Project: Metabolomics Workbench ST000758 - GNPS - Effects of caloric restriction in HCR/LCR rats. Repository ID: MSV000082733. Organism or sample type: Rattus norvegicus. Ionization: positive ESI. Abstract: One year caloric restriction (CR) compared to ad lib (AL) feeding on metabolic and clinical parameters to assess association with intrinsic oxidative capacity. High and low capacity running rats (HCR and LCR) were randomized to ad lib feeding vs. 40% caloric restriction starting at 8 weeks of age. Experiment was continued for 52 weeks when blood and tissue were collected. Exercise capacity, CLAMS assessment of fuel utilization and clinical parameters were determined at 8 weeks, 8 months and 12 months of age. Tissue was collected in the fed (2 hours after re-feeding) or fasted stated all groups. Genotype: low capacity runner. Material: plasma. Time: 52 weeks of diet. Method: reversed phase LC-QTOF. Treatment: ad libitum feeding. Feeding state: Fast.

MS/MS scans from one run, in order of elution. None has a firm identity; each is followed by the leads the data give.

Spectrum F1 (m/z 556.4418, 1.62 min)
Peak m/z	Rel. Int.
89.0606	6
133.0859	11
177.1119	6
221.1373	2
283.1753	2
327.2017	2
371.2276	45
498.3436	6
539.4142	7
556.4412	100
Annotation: [M+NH4]+ of C28H58O9; probably Octaethylene glycol monododecyl ether, CCCCCCCCCCCCOCCOCCOCCOCCOCCOCCOCCOCCO or a near isomer.
Chance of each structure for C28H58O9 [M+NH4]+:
  Octaethylene glycol monododecyl ether, CCCCCCCCCCCCOCCOCCOCCOCCOCCOCCOCCOCCO (0.71)
  not listed (0.29)
Peak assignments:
  556.4412: precursor
  539.4142: C28H59O9+
  371.2276: C16H35O9+
  327.2017: C14H31O8+
  283.1753: C12H27O7+
  177.1119: C8H17O4+
  133.0859: C6H13O3+
  89.0606: C4H9O2+

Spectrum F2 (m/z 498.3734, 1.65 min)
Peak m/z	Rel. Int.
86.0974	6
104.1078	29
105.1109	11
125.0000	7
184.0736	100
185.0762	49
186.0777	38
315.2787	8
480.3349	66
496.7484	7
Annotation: By mass alone: 104.1078 C5H14NO+, 86.0974 C5H12N+. Possible markers: 104.1078 (choline).

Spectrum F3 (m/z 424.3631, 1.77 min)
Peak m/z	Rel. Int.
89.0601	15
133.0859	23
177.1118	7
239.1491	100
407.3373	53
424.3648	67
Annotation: [M+NH4]+ of C22H46O6; probably Laureth-5, CCCCCCCCCCCCOCCOCCOCCOCCOCCO or a near isomer.
Chance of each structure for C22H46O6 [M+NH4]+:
  Laureth-5, CCCCCCCCCCCCOCCOCCOCCOCCOCCO (0.78)
  CCCCCCCCCCC(C)OCCOCCOCCOCCOCCO (0.04)
  not listed (0.18)
Peak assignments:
  424.3648: precursor
  407.3373: C22H47O6+
  239.1491: C10H23O6+

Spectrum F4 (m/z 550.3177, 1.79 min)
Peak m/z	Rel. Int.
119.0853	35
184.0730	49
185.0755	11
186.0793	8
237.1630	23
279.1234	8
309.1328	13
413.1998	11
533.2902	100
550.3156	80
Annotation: By mass alone: 119.0853 C9H11+.

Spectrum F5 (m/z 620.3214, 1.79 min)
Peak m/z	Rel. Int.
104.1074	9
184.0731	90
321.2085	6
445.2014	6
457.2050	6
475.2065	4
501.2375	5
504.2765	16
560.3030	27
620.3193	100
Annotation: Neutral losses: C2H4O2 to 560.3030. By mass alone: 104.1074 C5H14NO+.

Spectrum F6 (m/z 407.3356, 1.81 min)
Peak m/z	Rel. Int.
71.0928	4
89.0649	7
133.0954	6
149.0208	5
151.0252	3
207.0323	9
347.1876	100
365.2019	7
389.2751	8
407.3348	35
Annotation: Tentative composition C22H47O6+. A better scan would help confirm this.

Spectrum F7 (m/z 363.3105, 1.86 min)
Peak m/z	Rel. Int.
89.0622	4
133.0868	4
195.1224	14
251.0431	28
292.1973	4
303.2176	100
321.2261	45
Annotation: Tentative composition C20H43O5+. A better scan would help confirm this. Much of the strong signal is not assigned to this ion.

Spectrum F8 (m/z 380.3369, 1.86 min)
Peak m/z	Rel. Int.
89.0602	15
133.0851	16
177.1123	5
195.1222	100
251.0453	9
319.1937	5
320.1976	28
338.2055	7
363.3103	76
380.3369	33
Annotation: Ion formula C20H46NO5+; adduct and structure open. A better scan would help confirm this.

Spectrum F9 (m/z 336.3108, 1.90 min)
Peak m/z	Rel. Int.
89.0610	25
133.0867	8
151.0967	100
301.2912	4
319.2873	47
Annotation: [M+NH4]+ of C18H38O4; probably Triethylene Glycol Monododecyl Ether, CCCCCCCCCCCCOCCOCCOCCO or a near isomer. Likely class: Organooxygen compounds.
Chance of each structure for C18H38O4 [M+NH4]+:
  Triethylene Glycol Monododecyl Ether, CCCCCCCCCCCCOCCOCCOCCO (0.80)
  2-[2-[2-(10-methylundecoxy)ethoxy]ethoxy]ethanol, CC(C)CCCCCCCCCOCCOCCOCCO (0.03)
  not listed (0.17)
Peak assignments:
  151.0967: C6H15O4+

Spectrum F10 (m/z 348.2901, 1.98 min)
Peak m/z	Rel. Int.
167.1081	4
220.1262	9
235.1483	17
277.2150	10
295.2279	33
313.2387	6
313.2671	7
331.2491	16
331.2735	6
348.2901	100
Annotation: Tentative composition C22H38NO2+. A better scan would help confirm this.

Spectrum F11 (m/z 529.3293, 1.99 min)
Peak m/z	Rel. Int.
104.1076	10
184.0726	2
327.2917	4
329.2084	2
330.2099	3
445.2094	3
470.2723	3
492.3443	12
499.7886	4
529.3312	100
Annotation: By mass alone: 104.1076 C5H14NO+. Possible markers: 104.1076 (choline).

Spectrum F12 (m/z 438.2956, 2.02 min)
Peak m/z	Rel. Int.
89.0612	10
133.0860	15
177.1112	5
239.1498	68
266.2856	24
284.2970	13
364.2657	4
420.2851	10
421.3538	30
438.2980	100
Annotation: Ion formula C21H45NO6P+; adduct and structure open. A better scan would help confirm this.

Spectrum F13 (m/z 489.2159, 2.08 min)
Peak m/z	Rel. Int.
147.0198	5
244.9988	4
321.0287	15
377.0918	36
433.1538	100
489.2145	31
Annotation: Tentative composition C23H39O7P2+. This ion alone may not settle the call.
Peak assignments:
  489.2145: precursor
  433.1538: C19H31O7P2+
  377.0918: C15H23O7P2+
  321.0287: C11H15O7P2+

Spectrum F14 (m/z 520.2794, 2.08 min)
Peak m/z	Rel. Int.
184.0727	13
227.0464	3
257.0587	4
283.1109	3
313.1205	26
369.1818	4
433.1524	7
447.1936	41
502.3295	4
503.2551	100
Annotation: Neutral losses: NH3 to 503.2551. Tentative formulas, best first: C30H38N3O5+ (71% of fragment height). Assuming C30H38N3O5+: fragment formulas: 503.2551 C30H35N2O5+, 447.1936 C26H27N2O5+, 313.1205 C17H17N2O4+, 184.0727 C7H10N3O3+.

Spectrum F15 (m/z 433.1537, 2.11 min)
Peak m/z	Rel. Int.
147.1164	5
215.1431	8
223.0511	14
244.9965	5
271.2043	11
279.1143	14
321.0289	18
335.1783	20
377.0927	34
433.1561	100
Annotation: Neutral losses: C4H8 to 377.0927, H3PO4 to 335.1783.

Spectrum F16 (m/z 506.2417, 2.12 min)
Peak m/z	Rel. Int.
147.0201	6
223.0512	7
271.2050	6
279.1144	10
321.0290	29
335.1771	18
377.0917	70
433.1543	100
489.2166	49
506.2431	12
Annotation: C23H42NO7P2+; most likely C23H38O7P2 as [M+NH4]+. No structure assigned.
Chance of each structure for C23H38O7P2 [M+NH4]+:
  CC(C)(C)c1cc(C(C)(C)C)c(OP2OCC3(CO2)COP(=O)(O)OC3)c(C(C)(C)C)c1 (in silico) (0.18)
  not listed (0.82)
Peak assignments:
  506.2431: precursor
  489.2166: C23H39O7P2+
  433.1543: C19H31O7P2+
  377.0917: C15H23O7P2+
  321.0290: C11H15O7P2+
  279.1144: C15H20O3P+
  223.0512: C4H17O6P2+
  147.0201: C5H8O3P+

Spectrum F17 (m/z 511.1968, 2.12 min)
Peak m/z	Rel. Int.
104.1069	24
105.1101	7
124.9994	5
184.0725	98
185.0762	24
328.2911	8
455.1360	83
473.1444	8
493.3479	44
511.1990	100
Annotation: Neutral losses: C4H8 to 455.1360. By mass alone: 104.1069 C5H14NO+. Possible markers: 104.1069 (choline).

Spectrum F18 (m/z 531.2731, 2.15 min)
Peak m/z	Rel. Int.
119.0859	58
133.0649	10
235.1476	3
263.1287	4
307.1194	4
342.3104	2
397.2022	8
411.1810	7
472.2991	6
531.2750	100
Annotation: Tentative composition C33H39O6+. This ion alone may not settle the call.
Peak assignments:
  531.2750: precursor
  411.1810: C24H27O6+
  397.2022: C24H29O5+
  307.1194: C16H19O6+
  263.1287: C15H19O4+
  133.0649: C9H9O+
  119.0859: C9H11+

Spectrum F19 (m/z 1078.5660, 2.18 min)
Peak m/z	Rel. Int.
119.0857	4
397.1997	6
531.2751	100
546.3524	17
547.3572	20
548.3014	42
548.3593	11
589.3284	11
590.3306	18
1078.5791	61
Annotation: Tentative composition C66H80NO12+. This ion alone may not settle the call. Much of the strong signal is not assigned to this ion.

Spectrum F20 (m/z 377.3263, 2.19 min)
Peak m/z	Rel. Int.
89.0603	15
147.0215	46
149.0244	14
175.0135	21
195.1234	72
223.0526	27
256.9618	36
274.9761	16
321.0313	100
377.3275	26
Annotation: Tentative composition C21H45O5+.

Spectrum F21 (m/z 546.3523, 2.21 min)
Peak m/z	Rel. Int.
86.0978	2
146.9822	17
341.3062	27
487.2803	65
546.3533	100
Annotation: Probably LPC 18:0, C26H54NO7P, as [M+Na]+.
Peak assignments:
  546.3533: precursor
  487.2803: C23H45NaO7P+
  341.3062: C21H41O3+
  146.9822: C2H5NaO4P+

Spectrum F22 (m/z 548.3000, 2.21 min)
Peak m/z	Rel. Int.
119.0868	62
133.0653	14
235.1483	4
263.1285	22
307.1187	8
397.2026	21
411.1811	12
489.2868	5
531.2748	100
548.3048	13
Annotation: C33H42NO6+; most likely C33H38O6 as [M+NH4]+. No structure assigned.
Peak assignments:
  548.3048: precursor
  531.2748: C33H39O6+
  411.1811: C24H27O6+
  397.2026: C24H29O5+
  307.1187: C16H19O6+
  263.1285: C15H19O4+
  133.0653: C9H9O+
  119.0868: C9H11+

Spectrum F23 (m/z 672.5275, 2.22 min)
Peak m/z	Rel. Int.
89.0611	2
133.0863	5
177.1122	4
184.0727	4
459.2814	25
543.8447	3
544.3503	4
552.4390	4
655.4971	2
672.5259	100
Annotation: Tentative composition C34H74NO11+. A better scan would help confirm this.
Chance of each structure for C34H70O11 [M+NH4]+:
  CCCCCCCCCCCCCCOCCOCCOCCOCCOCCOCCOCCOCCOCCOCCO (0.16)
  not listed (0.84)
Peak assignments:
  672.5259: precursor
  552.4390: C33H60O6+•
  459.2814: C20H43O11+
  184.0727: C9H12O4+•
  177.1122: C8H17O4+
  133.0863: C6H13O3+

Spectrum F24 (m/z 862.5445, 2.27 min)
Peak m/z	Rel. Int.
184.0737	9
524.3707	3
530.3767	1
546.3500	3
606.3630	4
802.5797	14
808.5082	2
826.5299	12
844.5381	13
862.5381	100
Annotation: Neutral losses: H2O to 844.5381, 2 H2O to 826.5299.

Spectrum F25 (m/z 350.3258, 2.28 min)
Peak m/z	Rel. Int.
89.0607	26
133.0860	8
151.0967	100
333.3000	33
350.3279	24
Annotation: [M+NH4]+ of C19H40O4; a weak lead is 2-[2-(2-tridecoxyethoxy)ethoxy]ethanol, CCCCCCCCCCCCCOCCOCCOCCO or something close to it.
Chance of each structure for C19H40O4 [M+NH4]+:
  2-[2-(2-tridecoxyethoxy)ethoxy]ethanol, CCCCCCCCCCCCCOCCOCCOCCO (0.51)
  not listed (0.49)
Peak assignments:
  350.3279: precursor
  333.3000: C19H41O4+
  151.0967: C6H15O4+

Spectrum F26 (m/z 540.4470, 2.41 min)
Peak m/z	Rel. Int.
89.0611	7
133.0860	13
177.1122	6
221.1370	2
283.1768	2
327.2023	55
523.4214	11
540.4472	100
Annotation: C28H62NO8+; most likely C28H58O8 as [M+NH4]+. No structure assigned.
Chance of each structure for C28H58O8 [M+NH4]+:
  CCCCCCCCCCCCCCOCCOCCOCCOCCOCCOCCOCCO (0.26)
  CCCCCCCCCCCCC(C)OCCOCCOCCOCCOCCOCCOCCO (in silico) (0.06)
  not listed (0.68)
Peak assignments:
  540.4472: precursor
  523.4214: C28H59O8+
  327.2023: C14H31O8+
  283.1768: C12H27O7+

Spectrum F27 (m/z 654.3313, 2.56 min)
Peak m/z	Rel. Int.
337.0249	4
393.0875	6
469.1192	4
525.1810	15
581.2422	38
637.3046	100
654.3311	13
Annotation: [M+NH4]+ of C33H50O8P2; best candidate, uncertain: CC(C)(C)c1ccc(OP2(=O)OCC3(CO2)COP(=O)(Oc2ccc(C(C)(C)C)cc2C(C)(C)C)OC3)c(C(C)(C)C)c1.
Chance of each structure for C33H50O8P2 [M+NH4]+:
  CC(C)(C)c1ccc(OP2(=O)OCC3(CO2)COP(=O)(Oc2ccc(C(C)(C)C)cc2C(C)(C)C)OC3)c(C(C)(C)C)c1 (0.63)
  not listed (0.37)
Peak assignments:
  654.3311: precursor
  637.3046: C33H51O8P2+
  581.2422: C29H43O8P2+
  525.1810: C25H35O8P2+
  393.0875: C15H23O8P2+
  337.0249: C11H15O8P2+

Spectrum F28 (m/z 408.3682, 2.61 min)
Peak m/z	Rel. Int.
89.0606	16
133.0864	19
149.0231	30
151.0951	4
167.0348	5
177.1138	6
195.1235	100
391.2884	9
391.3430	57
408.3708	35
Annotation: [M+NH4]+ of C22H46O5; a weak lead is 2-[2-[2-(2-tetradecoxyethoxy)ethoxy]ethoxy]ethanol, CCCCCCCCCCCCCCOCCOCCOCCOCCO or something close to it. Likely class: Organooxygen compounds.
Chance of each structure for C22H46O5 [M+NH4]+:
  2-[2-[2-(2-tetradecoxyethoxy)ethoxy]ethoxy]ethanol, CCCCCCCCCCCCCCOCCOCCOCCOCCO (0.62)
  not listed (0.38)
Peak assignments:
  408.3708: precursor
  391.3430: C22H47O5+
  195.1235: C8H19O5+

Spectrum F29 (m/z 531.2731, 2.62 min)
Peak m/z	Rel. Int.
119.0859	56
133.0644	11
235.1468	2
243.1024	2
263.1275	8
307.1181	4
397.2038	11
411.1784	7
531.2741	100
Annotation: Tentative composition C33H39O6+. This ion alone may not settle the call.
Peak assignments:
  531.2741: precursor
  397.2038: C24H29O5+
  307.1181: C16H19O6+
  263.1275: C15H19O4+
  133.0644: C9H9O+
  119.0859: C9H11+

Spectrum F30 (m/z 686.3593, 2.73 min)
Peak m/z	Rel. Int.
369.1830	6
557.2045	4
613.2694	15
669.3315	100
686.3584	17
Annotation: Tentative formulas, best first: C43H48N3O5+ (90% of fragment height).

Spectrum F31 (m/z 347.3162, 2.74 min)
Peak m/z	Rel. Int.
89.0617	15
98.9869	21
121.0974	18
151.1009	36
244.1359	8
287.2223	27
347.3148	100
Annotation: Tentative composition C20H43O4+. A better scan would help confirm this.

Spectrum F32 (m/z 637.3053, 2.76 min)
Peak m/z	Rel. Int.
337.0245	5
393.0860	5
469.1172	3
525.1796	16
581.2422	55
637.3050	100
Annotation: Tentative composition C33H51O8P2+. This ion alone may not settle the call.
Peak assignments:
  637.3050: precursor
  581.2422: C29H43O8P2+
  525.1796: C25H35O8P2+
  469.1172: C21H27O8P2+
  393.0860: C15H23O8P2+
  337.0245: C11H15O8P2+

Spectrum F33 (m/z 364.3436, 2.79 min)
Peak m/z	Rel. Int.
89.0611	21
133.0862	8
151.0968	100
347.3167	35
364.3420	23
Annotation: [M+NH4]+ of C20H42O4; a weak lead is 2-[2-(2-tetradecoxyethoxy)ethoxy]ethanol, CCCCCCCCCCCCCCOCCOCCOCCO or something close to it.
Chance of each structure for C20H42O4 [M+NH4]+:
  2-[2-(2-tetradecoxyethoxy)ethoxy]ethanol, CCCCCCCCCCCCCCOCCOCCOCCO (0.59)
  not listed (0.41)
Peak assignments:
  364.3420: precursor
  347.3167: C20H43O4+
  151.0968: C6H15O4+

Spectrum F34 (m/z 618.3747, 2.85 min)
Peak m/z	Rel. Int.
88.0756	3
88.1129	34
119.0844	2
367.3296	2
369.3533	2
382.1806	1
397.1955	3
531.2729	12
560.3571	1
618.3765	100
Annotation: By mass alone: 88.1129 C5H14N+, 88.0756 C4H10NO+.
